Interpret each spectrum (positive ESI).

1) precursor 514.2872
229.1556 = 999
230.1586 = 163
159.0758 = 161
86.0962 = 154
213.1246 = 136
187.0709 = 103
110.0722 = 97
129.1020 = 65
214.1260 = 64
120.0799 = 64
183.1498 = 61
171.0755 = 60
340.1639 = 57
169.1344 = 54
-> Tentative composition C23H40N5O8+. Retention time: 2.6 min.
Annotated peaks: 86.0962: C5H12N+ | 120.0799: C8H10N+ | 129.1020: C6H13N2O+ | 159.0758: C6H11N2O3+ | 169.1344: C9H17N2O+ | 171.0755: C7H11N2O3+ | 183.1498: C10H19N2O+ | 187.0709: C7H11N2O4+ | 213.1246: C10H17N2O3+ | 229.1556: C11H21N2O3+

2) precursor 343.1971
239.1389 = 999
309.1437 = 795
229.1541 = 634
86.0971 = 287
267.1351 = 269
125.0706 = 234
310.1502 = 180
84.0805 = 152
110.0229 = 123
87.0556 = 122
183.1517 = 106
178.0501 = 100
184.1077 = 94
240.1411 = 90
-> Likely formula C15H26N4O5 ([M+H]+, ion C15H27N4O5+). Retention time: 2.2 min.
Annotated peaks: 84.0805: C5H10N+ | 86.0971: C5H12N+ | 87.0556: C3H7N2O+ | 110.0229: C5H4NO2+ | 125.0706: C6H9N2O+ | 178.0501: C9H8NO3+ | 184.1077: C8H14N3O2+ | 229.1541: C11H21N2O3+ | 239.1389: C12H19N2O3+ | 267.1351: C13H19N2O4+ (loss of C2H8N2O)

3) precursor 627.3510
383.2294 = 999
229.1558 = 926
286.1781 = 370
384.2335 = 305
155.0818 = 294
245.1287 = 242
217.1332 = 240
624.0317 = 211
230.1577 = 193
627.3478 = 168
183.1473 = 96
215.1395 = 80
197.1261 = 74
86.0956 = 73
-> [M+H]+ of C32H46N6O7; a weak lead is Isoleucine, L-prolyl-phenylalanyl-prolylglycyl-prolyl-, CCC(C)C(NC(=O)C1CCCN1C(=O)CNC(=O)C1CCCN1C(=O)C(Cc1ccccc1)NC(=O)C1CCCN1)C(=O)O or something close to it. Class: Polypeptides. Retention time: 2.7 min.
Structure candidates for C32H46N6O7 [M+H]+, most likely first: Isoleucine, L-prolyl-phenylalanyl-prolylglycyl-prolyl-, CCC(C)C(NC(=O)C1CCCN1C(=O)CNC(=O)C1CCCN1C(=O)C(Cc1ccccc1)NC(=O)C1CCCN1)C(=O)O (0.69) | CC(C)CC(NC(=O)C1CCCN1C(=O)CNC(=O)C1CCCN1C(=O)C(Cc1ccccc1)NC(=O)C1CCCN1)C(=O)O (in silico) (0.03) | something else (0.28)
Annotated peaks: 86.0956: C5H12N+ | 155.0818: C7H11N2O2+ | 215.1395: C10H19N2O3+ | 217.1332: C13H17N2O+ | 229.1558: C11H21N2O3+ | 245.1287: C14H17N2O2+ | 383.2294: C18H31N4O5+ | 627.3478: C32H47N6O7+ precursor

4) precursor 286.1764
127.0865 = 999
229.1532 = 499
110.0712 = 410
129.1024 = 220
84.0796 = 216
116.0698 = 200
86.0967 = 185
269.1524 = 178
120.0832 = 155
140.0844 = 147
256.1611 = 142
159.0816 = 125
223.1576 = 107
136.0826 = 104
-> Likely formula C13H23N3O4 ([M+H]+, ion C13H24N3O4+). Retention time: 2.1 min.
Structure candidates for C13H23N3O4 [M+H]+, most likely first: Gly-Pro-Leu, CC(C)CC(NC(=O)C1CCCN1C(=O)CN)C(=O)O (0.11) | Gly-Pro-Ile, CCC(C)C(NC(=O)C1CCCN1C(=O)CN)C(=O)O (0.06) | something else (0.83)
Annotated peaks: 86.0967: C5H12N+ | 110.0712: C5H8N3+ | 116.0698: C5H10NO2+ | 127.0865: C6H11N2O+ | 129.1024: C6H13N2O+

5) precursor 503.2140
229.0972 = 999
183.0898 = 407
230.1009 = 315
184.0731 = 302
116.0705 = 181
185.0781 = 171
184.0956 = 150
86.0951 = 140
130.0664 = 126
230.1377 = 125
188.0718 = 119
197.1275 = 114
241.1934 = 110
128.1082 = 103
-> By mass alone: 116.0705 C5H10NO2+. No confident formula. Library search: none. Retention time: 2.9 min.

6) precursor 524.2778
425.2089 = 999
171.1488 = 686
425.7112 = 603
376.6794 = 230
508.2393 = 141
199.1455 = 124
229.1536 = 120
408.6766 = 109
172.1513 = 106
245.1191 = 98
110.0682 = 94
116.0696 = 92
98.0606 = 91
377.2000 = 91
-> By mass alone: 116.0696 C5H10NO2+, 98.0606 C5H8NO+. No confident formula. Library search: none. Retention time: 2.9 min.

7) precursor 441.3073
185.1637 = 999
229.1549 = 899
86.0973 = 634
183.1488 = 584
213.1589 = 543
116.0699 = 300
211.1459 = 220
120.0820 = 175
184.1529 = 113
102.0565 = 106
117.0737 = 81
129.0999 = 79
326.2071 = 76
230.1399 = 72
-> Likely formula C22H40N4O5 ([M+H]+, ion C22H41N4O5+). Retention time: 2.7 min.
Annotated peaks: 86.0973: C5H12N+ | 116.0699: C5H10NO2+ | 183.1488: C10H19N2O+ | 213.1589: C11H21N2O2+ | 229.1549: C11H21N2O3+ | 230.1399: C11H20NO4+ | 326.2071: C16H28N3O4+

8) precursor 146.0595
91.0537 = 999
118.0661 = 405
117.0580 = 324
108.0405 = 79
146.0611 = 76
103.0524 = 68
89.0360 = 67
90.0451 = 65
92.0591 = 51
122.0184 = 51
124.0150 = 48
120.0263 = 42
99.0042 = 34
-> Ion formula C9H8NO+; adduct and structure open. This scan alone may not settle the call. Retention time: 3.0 min.
Annotated peaks: 91.0537: C7H7+ (loss of C2HNO) | 117.0580: C8H7N+• | 146.0611: C9H8NO+ precursor

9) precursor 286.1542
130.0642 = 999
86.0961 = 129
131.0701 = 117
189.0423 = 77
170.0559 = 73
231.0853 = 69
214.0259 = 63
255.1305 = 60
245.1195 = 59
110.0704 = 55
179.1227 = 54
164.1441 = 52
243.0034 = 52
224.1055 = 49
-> Likely formula C16H19N3O2 ([M+H]+, ion C16H20N3O2+). This scan alone may not settle the call. Retention time: 3.0 min.
Annotated peaks: 86.0961: C5H12N+ | 110.0704: C5H8N3+ | 130.0642: C9H8N+

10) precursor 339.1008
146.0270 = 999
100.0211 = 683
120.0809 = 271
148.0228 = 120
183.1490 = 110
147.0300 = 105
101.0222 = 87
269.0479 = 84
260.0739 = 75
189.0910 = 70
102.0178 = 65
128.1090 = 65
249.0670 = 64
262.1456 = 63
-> Likely formula C15H18N2O5S ([M+H]+, ion C15H19N2O5S+). This scan alone may not settle the call. Retention time: 2.9 min.
Annotated peaks: 100.0211: C4H6NS+ | 102.0178: C3H4NO3+ | 120.0809: C8H10N+ | 146.0270: C5H8NO2S+ | 189.0910: C12H13O2+ | 249.0670: C15H9N2O2+ (loss of H10O3S) | 260.0739: C14H14NO2S+ (loss of CH5NO3) | 269.0479: C12H13O5S+ (loss of C3H6N2)

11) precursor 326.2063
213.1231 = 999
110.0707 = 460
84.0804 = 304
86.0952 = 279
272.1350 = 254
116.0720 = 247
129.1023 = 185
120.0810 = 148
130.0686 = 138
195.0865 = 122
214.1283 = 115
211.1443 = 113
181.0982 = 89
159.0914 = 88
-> Tentative composition C16H28N3O4+. Retention time: 2.2 min.
Structure candidates for C16H27N3O4 [M+H]+, most likely first: Ile-Pro-Pro, CCC(C)C(N)C(=O)N1CCCC1C(=O)N1CCCC1C(=O)O (0.39) | Leu-Pro-Pro, CC(C)CC(N)C(=O)N1CCCC1C(=O)N1CCCC1C(=O)O (0.10) | something else (0.51)
Annotated peaks: 84.0804: C5H10N+ | 110.0707: C5H8N3+ | 120.0810: C8H10N+ | 129.1023: C6H13N2O+ | 159.0914: C10H11N2+ | 181.0982: C9H13N2O2+ | 211.1443: C11H19N2O2+ | 213.1231: C10H17N2O3+

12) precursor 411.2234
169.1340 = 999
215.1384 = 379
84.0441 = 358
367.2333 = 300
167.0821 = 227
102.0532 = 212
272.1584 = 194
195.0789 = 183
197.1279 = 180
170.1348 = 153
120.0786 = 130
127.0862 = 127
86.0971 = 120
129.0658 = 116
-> Tentative composition C19H31N4O6+. This scan alone may not settle the call. Retention time: 2.9 min.
Annotated peaks: 84.0441: C4H6NO+ | 86.0971: C5H12N+ | 127.0862: C6H11N2O+ | 129.0658: C5H9N2O2+ | 167.0821: C8H11N2O2+ | 169.1340: C9H17N2O+ | 195.0789: C12H9N3+• | 197.1279: C10H17N2O2+ | 215.1384: C10H19N2O3+ | 367.2333: C18H31N4O4+ (loss of CO2)

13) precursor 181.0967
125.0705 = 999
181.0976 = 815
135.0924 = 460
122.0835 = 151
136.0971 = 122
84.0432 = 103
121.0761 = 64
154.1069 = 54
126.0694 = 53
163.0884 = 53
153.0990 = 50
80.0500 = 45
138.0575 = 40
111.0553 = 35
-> Ion formula C9H13N2O2+; adduct and structure open. This scan alone may not settle the call. Retention time: 2.5 min.
Annotated peaks: 80.0500: C5H6N+ | 121.0761: C7H9N2+ (loss of C2H4O2) | 122.0835: C7H10N2+• | 125.0705: C6H9N2O+ (loss of C3H4O) | 135.0924: C8H11N2+ (loss of CH2O2) | 181.0976: C9H13N2O2+ precursor

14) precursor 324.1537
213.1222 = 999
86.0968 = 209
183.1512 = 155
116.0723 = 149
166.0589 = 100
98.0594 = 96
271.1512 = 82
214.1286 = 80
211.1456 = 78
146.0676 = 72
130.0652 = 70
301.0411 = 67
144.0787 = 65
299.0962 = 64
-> By mass alone: 130.0652 C9H8N+, 86.0968 C5H12N+. Often a marker: 86.0968 (leucine or isoleucine immonium); isomers are possible. No confident formula. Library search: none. Retention time: 2.1 min.

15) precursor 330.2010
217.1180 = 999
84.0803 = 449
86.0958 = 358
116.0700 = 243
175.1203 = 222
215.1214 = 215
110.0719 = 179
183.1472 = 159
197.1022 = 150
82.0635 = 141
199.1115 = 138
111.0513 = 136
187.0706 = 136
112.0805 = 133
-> Likely formula C15H27N3O5 ([M+H]+, ion C15H28N3O5+). This scan alone may not settle the call. Retention time: 2.2 min.
Structure candidates for C15H27N3O5 [M+H]+, most likely first: Ile-Pro-Thr, CCC(C)C(N)C(=O)N1CCCC1C(=O)NC(C(=O)O)C(C)O (0.31) | Leu-Pro-Thr, CC(C)CC(N)C(=O)N1CCCC1C(=O)NC(C(=O)O)C(C)O (0.11) | Ile-Thr-Pro, CCC(C)C(N)C(=O)NC(C(=O)N1CCCC1C(=O)O)C(C)O (0.07) | something else (0.51)
Annotated peaks: 84.0803: C5H10N+ | 86.0958: C5H12N+ | 110.0719: C5H8N3+ | 116.0700: C5H10NO2+ | 187.0706: C7H11N2O4+ | 199.1115: C14H15O+ | 217.1180: C9H17N2O4+

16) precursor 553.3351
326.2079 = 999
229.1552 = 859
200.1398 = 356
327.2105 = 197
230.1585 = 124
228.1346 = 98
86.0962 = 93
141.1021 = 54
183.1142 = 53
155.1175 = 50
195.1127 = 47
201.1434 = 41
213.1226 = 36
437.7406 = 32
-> [M+H]+ of C26H44N6O7; a weak lead is CCC(C)C(NC(=O)C(N)CC(N)=O)C(=O)N1CCCC1C(=O)N1CCCC1C(=O)NC(CC(C)C)C(=O)O or something close to it. Retention time: 2.6 min.
Structure candidates for C26H44N6O7 [M+H]+, most likely first: CCC(C)C(NC(=O)C(N)CC(N)=O)C(=O)N1CCCC1C(=O)N1CCCC1C(=O)NC(CC(C)C)C(=O)O (0.30) | CCC(C)C(NC(=O)C1CCCN1C(=O)C1CCCN1C(=O)C(NC(=O)C(N)CC(N)=O)C(C)CC)C(=O)O (in silico) (0.10) | something else (0.60)
Annotated peaks: 86.0962: C5H12N+ | 141.1021: C7H13N2O+ | 155.1175: C8H15N2O+ | 195.1127: C10H15N2O2+ | 200.1398: C9H18N3O2+ | 228.1346: C10H18N3O3+ | 229.1552: C11H21N2O3+ | 326.2079: C16H28N3O4+

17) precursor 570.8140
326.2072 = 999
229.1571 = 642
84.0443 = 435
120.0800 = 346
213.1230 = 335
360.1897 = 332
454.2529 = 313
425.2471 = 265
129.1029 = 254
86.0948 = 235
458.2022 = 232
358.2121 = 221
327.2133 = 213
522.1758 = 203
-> By mass alone: 129.1029 C6H13N2O+, 120.0800 C8H10N+, 84.0443 C4H6NO+. Often a marker: 120.0800 (phenylalanine immonium), 84.0443 (glutamate or glutamine fragment); isomers are possible. No confident formula. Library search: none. Retention time: 3.0 min.

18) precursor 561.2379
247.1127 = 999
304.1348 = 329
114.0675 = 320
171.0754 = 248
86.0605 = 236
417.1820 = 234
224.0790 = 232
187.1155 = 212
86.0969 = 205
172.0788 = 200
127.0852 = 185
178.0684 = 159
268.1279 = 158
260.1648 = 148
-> By mass alone: 86.0969 C5H12N+, 86.0605 C4H8NO+. Often a marker: 86.0969 (leucine or isoleucine immonium); isomers are possible. No confident formula. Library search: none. Retention time: 2.0 min.

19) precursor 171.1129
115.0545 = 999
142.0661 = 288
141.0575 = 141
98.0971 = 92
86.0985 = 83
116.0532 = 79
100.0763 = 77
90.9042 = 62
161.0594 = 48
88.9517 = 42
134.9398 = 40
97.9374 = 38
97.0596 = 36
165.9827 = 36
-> Tentative composition C8H15N2O2+. Much of the strong signal is not assigned to this ion. Retention time: 2.1 min.

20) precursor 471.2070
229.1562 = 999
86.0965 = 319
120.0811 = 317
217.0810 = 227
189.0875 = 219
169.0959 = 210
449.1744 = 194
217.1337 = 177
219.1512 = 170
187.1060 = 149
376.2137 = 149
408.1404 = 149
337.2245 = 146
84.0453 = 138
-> By mass alone: 120.0811 C8H10N+, 86.0965 C5H12N+, 84.0453 C4H6NO+. Often a marker: 120.0811 (phenylalanine immonium), 86.0965 (leucine or isoleucine immonium); isomers are possible. No confident formula. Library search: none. Retention time: 2.9 min.

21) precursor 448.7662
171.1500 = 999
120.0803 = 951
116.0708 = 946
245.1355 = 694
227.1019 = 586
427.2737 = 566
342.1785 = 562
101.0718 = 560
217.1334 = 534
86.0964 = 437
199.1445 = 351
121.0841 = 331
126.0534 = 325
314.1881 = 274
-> By mass alone: 171.1500 C9H19N2O+, 120.0803 C8H10N+, 116.0708 C5H10NO2+, 101.0718 C4H9N2O+, 86.0964 C5H12N+. Often a marker: 120.0803 (phenylalanine immonium), 86.0964 (leucine or isoleucine immonium); isomers are possible. No confident formula. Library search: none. Retention time: 3.0 min.

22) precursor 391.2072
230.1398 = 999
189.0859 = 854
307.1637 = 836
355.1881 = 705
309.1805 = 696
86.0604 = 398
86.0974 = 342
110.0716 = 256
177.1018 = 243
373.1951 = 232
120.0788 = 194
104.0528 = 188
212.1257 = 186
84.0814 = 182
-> Likely formula C17H30N2O8 ([M+H]+, ion C17H31N2O8+). Class: Carboxylic acids and derivatives. Retention time: 2.2 min.
Annotated peaks: 84.0814: C5H10N+ | 86.0604: C4H8NO+ | 86.0974: C5H12N+ | 177.1018: C10H13N2O+ | 189.0859: C7H13N2O4+ | 230.1398: C11H20NO4+ | 307.1637: C16H23N2O4+ (loss of CH8O4) | 309.1805: C16H25N2O4+ (loss of CH6O4) | 355.1881: C17H27N2O6+ (loss of 2 H2O) | 373.1951: C17H29N2O7+ (loss of H2O)

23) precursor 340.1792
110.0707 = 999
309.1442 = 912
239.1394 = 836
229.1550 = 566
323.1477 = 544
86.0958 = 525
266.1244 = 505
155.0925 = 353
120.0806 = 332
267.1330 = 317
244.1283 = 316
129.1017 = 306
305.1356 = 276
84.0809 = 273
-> Tentative composition C18H22N5O2+. This scan alone may not settle the call. Retention time: 2.2 min.

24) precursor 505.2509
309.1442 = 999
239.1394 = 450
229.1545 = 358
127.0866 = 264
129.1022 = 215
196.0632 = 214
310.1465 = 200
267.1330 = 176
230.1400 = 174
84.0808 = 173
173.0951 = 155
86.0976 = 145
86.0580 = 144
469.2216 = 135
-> Tentative composition C21H37N4O10+. This scan alone may not settle the call. Retention time: 2.2 min.
Annotated peaks: 84.0808: C5H10N+ | 127.0866: C6H11N2O+ | 129.1022: C6H13N2O+ | 196.0632: C12H8N2O+• | 229.1545: C11H21N2O3+ | 230.1400: C11H20NO4+ | 239.1394: C12H19N2O3+ | 267.1330: C13H19N2O4+ | 309.1442: C15H21N2O5+

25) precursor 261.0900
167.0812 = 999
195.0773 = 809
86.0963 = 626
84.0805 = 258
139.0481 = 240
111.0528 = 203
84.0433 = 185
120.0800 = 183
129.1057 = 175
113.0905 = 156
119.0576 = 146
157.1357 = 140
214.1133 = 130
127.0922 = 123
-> Tentative composition C10H17N2O4S+. Retention time: 2.2 min.
Annotated peaks: 84.0805: C5H10N+ | 86.0963: C5H12N+ | 120.0800: C8H10N+ | 167.0812: C8H11N2O2+ (loss of C2H6O2S) | 195.0773: C9H11N2O3+ (loss of CH6OS)

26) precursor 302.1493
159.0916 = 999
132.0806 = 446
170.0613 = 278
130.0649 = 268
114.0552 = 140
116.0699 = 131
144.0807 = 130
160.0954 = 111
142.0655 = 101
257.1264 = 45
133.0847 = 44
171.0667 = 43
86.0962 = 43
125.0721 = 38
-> Likely trp-pro, NC(Cc1c[nH]c2ccccc12)C(=O)N1CCCC1C(=O)O or a close isomer (C16H19N3O3, [M+H]+). Class: Carboxylic acids and derivatives. Retention time: 2.5 min.
Structure candidates for C16H19N3O3 [M+H]+, most likely first: trp-pro, NC(Cc1c[nH]c2ccccc12)C(=O)N1CCCC1C(=O)O (0.83) | something else (0.17)
Annotated peaks: 86.0962: C5H12N+ | 114.0552: C5H8NO2+ | 116.0699: C5H10NO2+ | 130.0649: C9H8N+ | 132.0806: C9H10N+ | 142.0655: C10H8N+ | 144.0807: C10H10N+ | 159.0916: C10H11N2+

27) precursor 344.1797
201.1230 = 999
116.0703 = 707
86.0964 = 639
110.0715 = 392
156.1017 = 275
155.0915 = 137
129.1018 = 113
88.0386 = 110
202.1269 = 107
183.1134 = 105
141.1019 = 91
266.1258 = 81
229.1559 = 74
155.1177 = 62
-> [M+H]+ of C15H25N3O6; a weak lead is Asp-Ile-Pro, CCC(C)C(NC(=O)C(N)CC(=O)O)C(=O)N1CCCC1C(=O)O or something close to it. Class: Carboxylic acids and derivatives. Retention time: 2.4 min.
Structure candidates for C15H25N3O6 [M+H]+, most likely first: Asp-Ile-Pro, CCC(C)C(NC(=O)C(N)CC(=O)O)C(=O)N1CCCC1C(=O)O (0.38) | Asp-Leu-Pro, CC(C)CC(NC(=O)C(N)CC(=O)O)C(=O)N1CCCC1C(=O)O (0.04) | something else (0.58)
Annotated peaks: 86.0964: C5H12N+ | 88.0386: C3H6NO2+ | 110.0715: C5H8N3+ | 116.0703: C5H10NO2+ | 129.1018: C6H13N2O+ | 141.1019: C7H13N2O+ | 155.1177: C8H15N2O+ | 156.1017: C8H14NO2+ | 183.1134: C9H15N2O2+ | 201.1230: C9H17N2O3+ | 229.1559: C11H21N2O3+

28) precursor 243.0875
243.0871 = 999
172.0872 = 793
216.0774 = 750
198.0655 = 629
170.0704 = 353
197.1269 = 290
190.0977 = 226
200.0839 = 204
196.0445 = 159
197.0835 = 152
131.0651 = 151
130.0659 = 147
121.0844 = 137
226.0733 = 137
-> Tentatively lumichrome, Cc1cc2nc3[nH]c(=O)[nH]c(=O)c3nc2cc1C (C12H10N4O2, [M+H]+). Class: Pteridines and derivatives. Retention time: 3.0 min.
Structure candidates for C12H10N4O2 [M+H]+, most likely first: lumichrome, Cc1cc2nc3[nH]c(=O)[nH]c(=O)c3nc2cc1C (0.56) | 7,9-dimethyl-1H-benzo[g]pteridine-2,4-dione, Cc1cc(C)c2nc3[nH]c(=O)[nH]c(=O)c3nc2c1 (0.03) | something else (0.41)
Annotated peaks: 130.0659: C9H8N+ | 170.0704: C10H8N3+ (loss of C2H3NO2) | 172.0872: C10H10N3+ (loss of C2HNO2) | 198.0655: C11H8N3O+ (loss of CH3NO) | 216.0774: C11H10N3O2+ (loss of HCN) | 243.0871: C12H11N4O2+ precursor

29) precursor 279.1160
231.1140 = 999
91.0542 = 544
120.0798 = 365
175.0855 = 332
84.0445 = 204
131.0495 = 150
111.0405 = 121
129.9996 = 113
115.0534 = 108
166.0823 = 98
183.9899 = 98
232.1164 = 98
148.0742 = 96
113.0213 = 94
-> Tentative composition C14H19N2O2S+. Retention time: 2.9 min.
Structure candidates for C14H18N2O2S [M+H]+, most likely first: 3-benzyl-6-(2-methylsulfanylethyl)piperazine-2,5-dione, CSCCC1NC(=O)C(Cc2ccccc2)NC1=O (in silico) (0.05) | CSCCCN1C(=O)NC(=O)C1(C)c1ccccc1 (0.05) | CSCCN1CC(=O)NC(C)(c2ccccc2)C1=O (0.03) | CSCCN1C(=O)CNC(=O)C1(C)c1ccccc1 (0.03) | something else (0.84)
Annotated peaks: 84.0445: C4H6NO+ | 91.0542: C7H7+ | 115.0534: C9H7+ | 120.0798: C8H10N+ | 131.0495: C9H7O+ | 175.0855: C10H11N2O+ | 231.1140: C13H15N2O2+ (loss of CH4S)

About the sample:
Organism or sample type: Bacteroides caccae
Acquired on: maXis
Preparation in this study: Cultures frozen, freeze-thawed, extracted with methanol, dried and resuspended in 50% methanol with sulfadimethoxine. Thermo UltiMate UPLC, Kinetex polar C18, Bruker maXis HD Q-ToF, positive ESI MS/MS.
Sample: time: 72 h anaerobic incubation; strain: Bacteroides caccae CL03T12C61; medium: reinforced clostridial medium with bile salts; material: bacterial culture; method: polar C18 reverse phase, positive ESI, maXis Q-ToF; extract: methanol
Dataset: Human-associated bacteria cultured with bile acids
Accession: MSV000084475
